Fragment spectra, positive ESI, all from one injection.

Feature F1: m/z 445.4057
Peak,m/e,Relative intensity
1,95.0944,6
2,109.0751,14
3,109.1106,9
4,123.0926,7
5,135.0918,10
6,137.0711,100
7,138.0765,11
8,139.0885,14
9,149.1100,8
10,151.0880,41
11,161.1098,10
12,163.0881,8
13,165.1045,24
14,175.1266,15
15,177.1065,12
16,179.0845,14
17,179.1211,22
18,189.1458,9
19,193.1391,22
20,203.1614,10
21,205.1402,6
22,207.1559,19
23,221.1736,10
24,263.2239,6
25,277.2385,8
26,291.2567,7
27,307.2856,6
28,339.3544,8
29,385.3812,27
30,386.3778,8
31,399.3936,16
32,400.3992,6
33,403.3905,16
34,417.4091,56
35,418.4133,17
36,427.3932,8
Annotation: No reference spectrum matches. No formula scored well. Small ions: 135.0918 C8H11N2+, 123.0926 C7H11N2+. It comes off at 10.1 min.

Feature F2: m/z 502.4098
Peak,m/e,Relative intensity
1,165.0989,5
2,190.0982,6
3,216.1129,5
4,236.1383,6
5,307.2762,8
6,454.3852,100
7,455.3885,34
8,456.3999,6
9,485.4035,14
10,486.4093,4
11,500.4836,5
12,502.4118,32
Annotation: Best ion formula, uncertain: C28H56NO6+. Another ion of the same compound would help confirm this. It comes off at 10.5 min.

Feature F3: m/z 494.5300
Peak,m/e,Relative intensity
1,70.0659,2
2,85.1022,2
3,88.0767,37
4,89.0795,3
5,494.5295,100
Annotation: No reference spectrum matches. Ranked ion formulas (unconfirmed): C33H68NO+ (score 0.85, explains 78%). The first would be C33H67NO as [M+H]+. Assuming C33H68NO+: fragment formulas: 88.0767 C4H10NO+, 85.1022 C6H13+, 70.0659 C4H8N+. It comes off at 13.1 min.

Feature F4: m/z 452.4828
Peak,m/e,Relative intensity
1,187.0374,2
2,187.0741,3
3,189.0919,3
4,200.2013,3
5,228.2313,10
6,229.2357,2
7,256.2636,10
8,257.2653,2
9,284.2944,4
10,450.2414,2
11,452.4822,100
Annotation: Tentatively N-hexadecyltetradecanamide, CCCCCCCCCCCCCCCCNC(=O)CCCCCCCCCCCCC or a related isomer (C30H61NO, [M+H]+). Class: Fatty Acyls. Estimated probability 0.52. It comes off at 13.1 min.
Structure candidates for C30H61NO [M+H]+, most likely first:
  N-hexadecyltetradecanamide, CCCCCCCCCCCCCCCCNC(=O)CCCCCCCCCCCCC, p=25%
  N-octadecyldodecanamide, CCCCCCCCCCCCCCCCCCNC(=O)CCCCCCCCCCC, p=25%
  N-tetradecylhexadecanamide, CCCCCCCCCCCCCCCC(=O)NCCCCCCCCCCCCCC, p=11%
  not listed, p=39%
Assigned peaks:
  200.2013 C12H26NO+
  228.2313 C14H30NO+
  256.2636 C16H34NO+ (loss of C14H28)
  284.2944 C18H38NO+ (loss of C12H24)
  452.4822 C30H62NO+ precursor

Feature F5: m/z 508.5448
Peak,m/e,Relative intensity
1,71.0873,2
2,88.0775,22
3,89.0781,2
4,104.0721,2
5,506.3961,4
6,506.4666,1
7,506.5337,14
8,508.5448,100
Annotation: The ion is C34H70NO+. This scan alone may not settle the call. It comes off at 13.1 min.

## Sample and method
Source given for the study: food metagenome
MS platform: maXis
Run details: extract: ethanol-water; method: C18 reverse phase, positive ESI, maXis Impact HD
Project: GFOP - Food - Plate1-26;28
Keywords: Food, Global FoodOmics, GFOP, Beverage
